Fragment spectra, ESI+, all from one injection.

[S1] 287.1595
very strong (70-100%): 269.148 [C13H21N2O4+ (loss of H2O)]	142.085 [C7H12NO2+]
strong (30-70%): 239.138 [C12H19N2O3+ (loss of CH4O2)]	156.100	155.080 [C7H11N2O2+]
medium (10-30%): 285.142	251.135	240.142	153.064	96.066	95.061 [C5H7N2+]
weak (0-10%): 272.134	242.130	241.153	227.091 [C11H15O5+ (loss of C2H8N2)]	223.137	211.139	209.130	203.106	202.107 [C9H16NO4+ (loss of C4H7NO)]	199.119	177.072	173.116	170.099	166.104	143.085 [C11H11+]	142.064 [C10H8N+]	134.075	133.031	132.078	125.073	117.071	113.071 [C5H9N2O+]	110.072	109.076 [C6H9N2+]	102.057
Annotation: Best ion formula, uncertain: C13H23N2O5+. (p = 0.54). It comes off at 0.6 min.

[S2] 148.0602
very strong (70-100%): 84.081	84.044 [C4H6NO+ (loss of CH2O2 + H2O)]
strong (30-70%): 102.054 [C4H8NO2+ (loss of CH2O2)]
weak (0-10%): 146.098	135.054	133.026	130.085	130.048	112.075	110.100	107.063	105.000	99.063	85.045	85.029 [C4H5O2+ (loss of CH5NO2)]	82.065	74.028
Annotation: C5H9NO4, seen as [M+H]+; assigned to glutamic acid, NC(CCC(=O)O)C(=O)O. A better scan would help confirm this. (p = 0.92). It comes off at 0.3 min.
Candidates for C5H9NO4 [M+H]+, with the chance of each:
- 92% glutamic acid, NC(CCC(=O)O)C(=O)O
- 8% none of these

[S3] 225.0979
very strong (70-100%): 153.040 [C5H5N4O2+ (loss of C4H8O)]	137.045 [C5H5N4O+ (loss of C4H8O2)]
strong (30-70%): 154.026	136.013	110.034 [C4H4N3O+]
medium (10-30%): 138.047	119.035 [C5H3N4+]	111.038
weak (0-10%): 210.114	192.068	186.872	182.002	179.087	169.071	152.052	149.051	146.057	141.033	139.046	137.106 [C8H13N2+ (loss of CN2O3)]	137.005	135.031 [C5H3N4O+ (loss of C4H10O2)]	128.046	126.056	124.082	117.059	116.068	113.055	109.065 [C7H9O+]	108.011	98.023 [C4H4NO2+]	95.069	95.054	94.043	93.032	84.078
Annotation: Ion C9H13N4O3+, likely [M+H]+ of C9H12N4O3; structure open. A better scan would help confirm this. (p = 0.84). It comes off at 0.7 min.

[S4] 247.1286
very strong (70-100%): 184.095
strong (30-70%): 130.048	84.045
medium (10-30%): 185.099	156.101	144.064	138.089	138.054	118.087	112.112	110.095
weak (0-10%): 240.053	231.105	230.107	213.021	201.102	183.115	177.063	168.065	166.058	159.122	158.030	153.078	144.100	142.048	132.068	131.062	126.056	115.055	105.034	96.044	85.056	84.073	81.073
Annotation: Composition C10H19N2O5+; not identified further. Some main peaks are unassigned, so the spectrum may be mixed. It comes off at 0.4 min.

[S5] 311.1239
very strong (70-100%): 136.075 [C8H10NO+]
strong (30-70%): 165.055 [C9H9O3+]	147.042
medium (10-30%): 265.194	182.086	178.085	170.081 [C8H12NO3+]	149.104	137.079	137.045	132.081 [C9H10N+]	123.044 [C7H7O2+]	120.080 [C8H10N+]	119.051	110.061 [C6H8NO+]	109.075	91.056
weak (0-10%): 266.104	265.166	247.103	223.065	213.124 [C10H17N2O3+ (loss of C4H2O3)]	205.078	202.084	177.095	164.072	159.065 [C7H11O4+]	153.040 [C4H9O6+]	148.050	145.073	140.068	130.058	124.047	121.048	111.075	108.050
Annotation: [M+H]+ of C14H18N2O6; a weak lead is Glutamyltyrosine, NC(CCC(=O)NC(Cc1ccc(O)cc1)C(=O)O)C(=O)O or something close to it. Class: Carboxylic acids and derivatives. (p = 0.65). It comes off at 0.6 min.
Candidates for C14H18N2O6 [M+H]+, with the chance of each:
- 47% Glutamyltyrosine, NC(CCC(=O)NC(Cc1ccc(O)cc1)C(=O)O)C(=O)O
- 3% alpha-Glutamyl-Tyrosine, NC(CCC(=O)O)C(=O)NC(Cc1ccc(O)cc1)C(=O)O
- 3% tyrosylglutamic acid, NC(Cc1ccc(O)cc1)C(=O)NC(CCC(=O)O)C(=O)O
- 47% none of these

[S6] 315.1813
very strong (70-100%): 130.064 [C9H8N+]
medium (10-30%): 298.152	186.121	185.093	170.061	169.098	167.083	131.070	105.031 [C5H3N3+•]
weak (0-10%): 299.154	283.094	259.048	252.082	225.130	218.124	203.129 [C11H15N4+]	200.148	182.100	170.099	159.097	158.093	152.070 [C8H10NO2+]	149.061	146.024	139.125	139.054 [C11H7+]	132.067	127.084	125.078	115.051 [C4H7N2O2+]	113.059 [C6H9O2+]	112.075 [C6H10NO+]	108.953	106.066	98.022	85.038
Annotation: Best ion formula, uncertain: C17H23N4O2+. (p = 0.56). It comes off at 0.8 min.

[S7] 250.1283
very strong (70-100%): 186.113 [C9H16NO3+ (loss of CH2O2 + H2O)]
strong (30-70%): 168.103	139.051	137.046 [C7H7NO2+•]	121.041
medium (10-30%): 214.107 [C10H16NO4+ (loss of 2 H2O)]	204.122 [C9H18NO4+ (loss of CH2O2)]	188.063	187.117	176.087	149.067	145.073	140.108	138.052	136.060 [C4H10NO4+]	131.056	126.091 [C7H12NO+]	126.055 [C6H8NO2+]	110.030
weak (0-10%): 232.080	192.054	191.082	186.077	173.067	171.087	163.083	162.092	148.062	144.100	144.066	143.058	133.063	121.084	114.090 [C6H12NO+]	110.058	95.058
Annotation: Ion C10H20NO6+, likely [M+H]+ of C10H19NO6; structure open. (p = 0.77). It comes off at 0.4 min.

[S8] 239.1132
very strong (70-100%): 137.045 [C5H5N4O+]
medium (10-30%): 153.040 [C5H5N4O2+ (loss of C5H10O)]	138.046	110.033
weak (0-10%): 218.867	208.018	206.034	198.164	194.030	193.091	192.100	192.059	171.037	169.079	166.088	160.053	154.031	139.051	136.075 [C8H10NO+]	136.014	119.035 [C5H3N4+]	105.066 [C3H9N2O2+]	93.044 [C5H5N2+]
Annotation: Best ion formula, uncertain: C10H15N4O3+. (p = 0.77). It comes off at 0.7 min.

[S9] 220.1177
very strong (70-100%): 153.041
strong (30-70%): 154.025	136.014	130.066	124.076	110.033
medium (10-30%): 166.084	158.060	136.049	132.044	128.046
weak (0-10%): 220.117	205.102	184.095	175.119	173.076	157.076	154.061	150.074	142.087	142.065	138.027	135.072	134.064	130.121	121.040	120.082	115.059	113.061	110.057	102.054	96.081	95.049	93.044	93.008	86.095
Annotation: Best ion formula, uncertain: C9H18NO5+. It comes off at 0.5 min.

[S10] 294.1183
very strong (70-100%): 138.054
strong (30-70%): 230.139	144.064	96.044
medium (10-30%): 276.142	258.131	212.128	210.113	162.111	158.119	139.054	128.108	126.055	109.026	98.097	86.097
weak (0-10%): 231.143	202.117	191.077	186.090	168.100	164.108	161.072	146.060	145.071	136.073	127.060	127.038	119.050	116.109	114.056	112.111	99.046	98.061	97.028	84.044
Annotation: [M+H]+ of C11H19NO8; a weak lead is N-Acetylmuramic Acid, CC(=O)NC1C(O)OC(CO)C(O)C1OC(C)C(=O)O or something close to it. It comes off at 0.4 min.

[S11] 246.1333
very strong (70-100%): 184.096 [C9H14NO3+ (loss of C2H6O2)]
strong (30-70%): 136.074	84.044 [C4H6NO+]
medium (10-30%): 200.127 [C10H18NO3+ (loss of CH2O2)]	182.117 [C10H16NO2+ (loss of CH2O2 + H2O)]	181.097	156.103	112.116	94.064 [C6H8N+]
weak (0-10%): 230.110	219.029	204.104	202.134	201.125	185.115	185.096	184.132 [C10H18NO2+ (loss of CH2O3)]	183.119	161.117 [C8H17O3+ (loss of C3H3NO2)]	155.079	154.085	138.091 [C8H12NO+]	137.109	137.080	135.090	132.065 [C5H10NO3+]	130.051	128.070 [C6H10NO2+]	121.040	115.054 [C9H7+]	110.074	108.083	102.054 [C4H8NO2+]	95.069	86.061 [C4H8NO+]	84.087
Annotation: Ion C11H20NO5+, likely [M+H]+ of C11H19NO5; structure open. (p = 0.79). It comes off at 0.4 min.

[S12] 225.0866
very strong (70-100%): 121.039 [C6H5N2O+]
strong (30-70%): 154.024	153.040	139.050 [C6H7N2O2+ (loss of C4H6O2)]
medium (10-30%): 162.055 [C9H8NO2+ (loss of CH5NO2)]	136.049	136.013	110.034	95.062	93.045 [C5H5N2+]
weak (0-10%): 225.084 [C10H13N2O4+ precursor]	223.083	209.090	179.082 [C9H11N2O2+ (loss of CH2O2)]	167.078	164.034 [C8H6NO3+ (loss of C2H7NO)]	144.045	140.051	137.057	134.060 [C8H8NO+ (loss of C2H5NO3)]	122.043	120.080 [C8H10N+]	108.080 [C7H10N+]	106.066 [C7H8N+]	97.038
Annotation: Ion C10H13N2O4+, likely [M+H]+ of C10H12N2O4; structure open. (p = 0.76). It comes off at 0.4 min.
Candidates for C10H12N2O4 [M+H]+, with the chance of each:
- 17% O=C(O)CCCOC(=O)C=Cc1c[nH]cn1 (in silico)
- 83% none of these

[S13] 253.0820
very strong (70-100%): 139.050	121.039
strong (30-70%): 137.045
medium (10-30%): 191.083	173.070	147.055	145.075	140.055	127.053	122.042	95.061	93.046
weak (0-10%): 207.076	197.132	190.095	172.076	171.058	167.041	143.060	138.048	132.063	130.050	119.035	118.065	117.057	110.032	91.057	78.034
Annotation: Precursor loses C5H8O4 to 121.039. Low-mass fragments fit 143.060 C9H7N2+, 139.050 C6H7N2O2+, 119.035 C5H3N4+, 78.034 C5H4N+. No formula scored well. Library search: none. It comes off at 0.4 min.

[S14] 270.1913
very strong (70-100%): 211.143 [C9H17N5O+•]	183.148
medium (10-30%): 212.152	184.152	166.123 [C10H16NO+]	138.128 [C9H16N+]	134.063	98.061
weak (0-10%): 270.189 [C12H24N5O2+ precursor]	253.166 [C12H21N4O2+ (loss of NH3)]	244.063	238.148	220.172	207.121	184.072	181.092	175.091	168.106	166.090	165.067	162.086	155.081 [C7H11N2O2+]	148.112 [C10H14N+]	142.065 [C10H8N+]	141.101 [C7H13N2O+]	137.076	133.071	130.066	128.092	128.068	114.118	113.108 [C6H13N2+]	113.043	99.066	93.070 [C7H9+]	84.055 [C3H6N3+]
Annotation: Ion C12H24N5O2+, likely [M+H]+ of C12H23N5O2; structure open. A better scan would help confirm this. (p = 0.70). It comes off at 0.7 min.
Candidates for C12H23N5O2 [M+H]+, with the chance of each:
- 25% cyclo(L-Leu-Arg), CC(C)CC1NC(=O)C(CCCNC(=N)N)NC1=O
- 3% CCC(C)C1NC(=O)C(CCCNC(=N)N)NC1=O (in silico)
- 72% none of these

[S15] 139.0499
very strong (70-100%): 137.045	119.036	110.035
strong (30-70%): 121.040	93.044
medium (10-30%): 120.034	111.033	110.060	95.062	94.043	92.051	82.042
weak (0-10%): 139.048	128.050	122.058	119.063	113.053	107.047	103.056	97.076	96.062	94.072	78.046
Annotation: Composition C6H7N2O2+; not identified further. May be an in-source fragment. It comes off at 0.3 min.

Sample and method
Source: Mus musculus
Instrument: impact
Study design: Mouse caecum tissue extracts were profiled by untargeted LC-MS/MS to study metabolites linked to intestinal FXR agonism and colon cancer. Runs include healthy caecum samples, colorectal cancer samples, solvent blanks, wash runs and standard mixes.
Health: healthy
Extract: methanol-water (1:1)
Method: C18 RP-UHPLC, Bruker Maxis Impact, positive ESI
Material: caecum tissue
Project: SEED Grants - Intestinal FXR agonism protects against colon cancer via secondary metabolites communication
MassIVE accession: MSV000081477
